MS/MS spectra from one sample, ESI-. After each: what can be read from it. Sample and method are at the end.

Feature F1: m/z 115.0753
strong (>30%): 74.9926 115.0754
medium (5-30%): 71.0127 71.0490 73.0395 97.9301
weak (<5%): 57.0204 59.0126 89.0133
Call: Mass differences fit C4H8 to 59.0126. Small ions: 73.0395 C2H5N2O-, 71.0127 C3H3O2-, 59.0126 C2H3O2-. It comes off at 998 s. CE 35.

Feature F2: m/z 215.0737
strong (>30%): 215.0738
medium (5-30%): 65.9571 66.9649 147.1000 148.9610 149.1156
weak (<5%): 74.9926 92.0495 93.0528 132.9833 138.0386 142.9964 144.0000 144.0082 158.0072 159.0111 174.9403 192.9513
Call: Mass differences fit C4H8 to 159.0111. It comes off at 985 s. CE 35.

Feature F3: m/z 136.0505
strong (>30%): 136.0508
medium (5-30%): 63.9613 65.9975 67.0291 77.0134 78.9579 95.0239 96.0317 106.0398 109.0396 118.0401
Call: Tentative composition C6H6N3O-. A better scan would help confirm this. It comes off at 999 s. CE 35.
Fragment ions: 136.0508 precursor; 118.0401 C6H4N3- loss of H2O; 109.0396 C5H5N2O- loss of HCN; 106.0398 C5H4N3- loss of CH2O; 95.0239 C4H3N2O- loss of C2H3N; 77.0134 C4HN2- loss of C2H5NO; 67.0291 C3H3N2- loss of C3H3NO; 65.9975 C3NO- loss of C3H6N2

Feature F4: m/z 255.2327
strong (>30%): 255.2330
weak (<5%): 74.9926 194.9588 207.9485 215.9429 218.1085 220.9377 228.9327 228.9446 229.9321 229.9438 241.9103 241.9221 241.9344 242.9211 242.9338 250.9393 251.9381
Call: Ion formula C16H31O2-; adduct and structure open. It comes off at 998 s. CE 35.

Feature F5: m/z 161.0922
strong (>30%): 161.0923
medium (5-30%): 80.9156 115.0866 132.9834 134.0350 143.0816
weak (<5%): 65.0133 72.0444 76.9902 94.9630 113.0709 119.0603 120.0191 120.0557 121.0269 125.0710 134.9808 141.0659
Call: Ion formula C6H13N2O3-; adduct and structure open. It comes off at 996 s. CE 35.

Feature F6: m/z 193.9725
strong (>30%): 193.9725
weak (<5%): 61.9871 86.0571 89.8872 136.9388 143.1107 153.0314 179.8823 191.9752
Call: Reads as inorganic or metal-containing ion. It comes off at 994 s. CE 35.

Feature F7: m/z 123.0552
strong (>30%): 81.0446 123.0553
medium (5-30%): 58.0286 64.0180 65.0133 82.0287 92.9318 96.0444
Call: Ranked ion formulas (unconfirmed): C6H7N2O- (93% of fragment height). If right, neutral C6H8N2O, [M-H]-. Assuming C6H7N2O-: peaks explained: 96.0444 C5H6NO-, 82.0287 C4H4NO-, 81.0446 C4H5N2-, 65.0133 C3HN2-, 64.0180 C4H2N-, 58.0286 C2H4NO-. Mass differences fit C2H2O to 81.0446. It comes off at 996 s. CE 35.

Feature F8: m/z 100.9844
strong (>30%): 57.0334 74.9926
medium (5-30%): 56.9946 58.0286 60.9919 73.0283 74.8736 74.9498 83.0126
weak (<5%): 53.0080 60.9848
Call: Not annotated. The spectrum may be mixed. It comes off at 997 s. CE 35.

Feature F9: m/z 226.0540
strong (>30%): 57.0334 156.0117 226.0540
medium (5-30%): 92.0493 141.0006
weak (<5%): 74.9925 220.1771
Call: Tentatively N-(3-oxobutyl)benzenesulfonamide, CC(=O)CCNS(=O)(=O)c1ccccc1 (C10H13NO3S, [M-H]-). Likely class: Benzene and substituted derivatives. It comes off at 987 s. CE 35.
Possible structures for C10H13NO3S [M-H]- (probability): 54% N-(3-oxobutyl)benzenesulfonamide, CC(=O)CCNS(=O)(=O)c1ccccc1; 3% CC(C=O)CNS(=O)(=O)c1ccccc1 (in silico); 43% not listed
Fragment ions: 226.0540 precursor; 156.0117 C6H6NO2S- loss of C4H6O; 141.0006 C6H5O2S- loss of C4H7NO; 92.0493 C6H6N-; 57.0334 C3H5O-

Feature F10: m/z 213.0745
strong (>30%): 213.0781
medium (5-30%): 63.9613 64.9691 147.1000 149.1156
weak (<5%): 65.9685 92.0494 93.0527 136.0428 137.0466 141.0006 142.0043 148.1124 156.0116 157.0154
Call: Small ions: 92.0494 C6H6N-. The spectrum may be mixed. It comes off at 997 s. CE 35.

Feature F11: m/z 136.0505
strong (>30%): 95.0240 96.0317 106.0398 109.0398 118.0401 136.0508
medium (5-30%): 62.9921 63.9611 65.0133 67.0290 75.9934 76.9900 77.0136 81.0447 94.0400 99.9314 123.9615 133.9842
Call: Tentative composition C6H6N3O-. A better scan would help confirm this. It comes off at 988 s. CE 35.
Fragment ions: 136.0508 precursor; 118.0401 C6H4N3- loss of H2O; 109.0398 C5H5N2O- loss of HCN; 106.0398 C5H4N3- loss of CH2O; 95.0240 C4H3N2O- loss of C2H3N; 94.0400 C4H4N3- loss of C2H2O; 81.0447 C4H5N2- loss of C2HNO; 77.0136 C4HN2- loss of C2H5NO; 67.0290 C3H3N2- loss of C3H3NO; 65.0133 C3HN2- loss of C3H5NO

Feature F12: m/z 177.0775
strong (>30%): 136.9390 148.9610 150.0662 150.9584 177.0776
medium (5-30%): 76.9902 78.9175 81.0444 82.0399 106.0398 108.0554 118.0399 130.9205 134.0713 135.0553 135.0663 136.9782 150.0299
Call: Mass differences fit HCN to 150.0662, C2H2O to 135.0663, HNCO to 134.0713. It comes off at 1003 s. CE 35.

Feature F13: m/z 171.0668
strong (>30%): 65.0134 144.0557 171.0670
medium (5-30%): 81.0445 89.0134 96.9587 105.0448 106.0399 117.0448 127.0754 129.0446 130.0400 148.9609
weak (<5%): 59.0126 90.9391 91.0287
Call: Tentative composition C9H7N4-. This spectrum alone may not be enough to confirm it. The spectrum may be mixed. It comes off at 996 s. CE 35.
Possible structures for C9H8N4 [M-H]- (probability): 13% 2-(2-phenylhydrazinyl)propanedinitrile, N#CC(C#N)NNc1ccccc1; 4% CC(CC(C#N)C#N)C(C#N)C#N (in silico); 4% 2-ethylpropane-1,1,3,3-tetracarbonitrile, CCC(C(C#N)C#N)C(C#N)C#N; 79% not listed
Fragment ions: 171.0670 precursor; 144.0557 C8H6N3- loss of HCN; 130.0400 C7H4N3- loss of C2H3N; 129.0446 C8H5N2- loss of CH2N2; 117.0448 C7H5N2- loss of C2H2N2; 106.0399 C5H4N3- loss of C4H3N; 105.0448 C6H5N2- loss of C3H2N2; 91.0287 C5H3N2- loss of C4H4N2; 65.0134 C3HN2-

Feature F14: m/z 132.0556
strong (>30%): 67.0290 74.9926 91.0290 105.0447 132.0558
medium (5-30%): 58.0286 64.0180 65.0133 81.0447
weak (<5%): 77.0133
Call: Mass differences fit HCN to 105.0447. It comes off at 991 s. CE 35.

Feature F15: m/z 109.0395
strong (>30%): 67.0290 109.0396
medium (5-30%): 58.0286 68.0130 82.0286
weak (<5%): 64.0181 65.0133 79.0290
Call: Mass differences fit HCN to 82.0286, C2H2O to 67.0290. Small ions: 68.0130 C3H2NO-, 67.0290 C3H3N2-. It comes off at 991 s. CE 35.

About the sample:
Instrument: Q Exactive
Sample metadata: method: HILIC negative mode DDA; run type: standard; material: standard mix of compounds in water; chromatography: HILIC; SeQuant ZIC- pHILIC (150 x 2.1mm,5um); sample source: Standards
Data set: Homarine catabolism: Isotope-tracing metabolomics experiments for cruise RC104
